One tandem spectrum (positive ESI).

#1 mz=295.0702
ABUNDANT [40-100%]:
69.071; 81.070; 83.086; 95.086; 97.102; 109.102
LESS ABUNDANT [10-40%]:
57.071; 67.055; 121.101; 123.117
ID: By mass alone: 83.086 C6H11+, 81.070 C6H9+, 69.071 C5H9+, 67.055 C5H7+, 57.071 C4H9+. Retention 1917 s.

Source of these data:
Sample origin: Theonella swinhoei
Mass spectrometer: Q Exactive
Preparation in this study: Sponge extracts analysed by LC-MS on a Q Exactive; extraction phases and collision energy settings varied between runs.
Title: Theonella swinhoei (white chemotype)
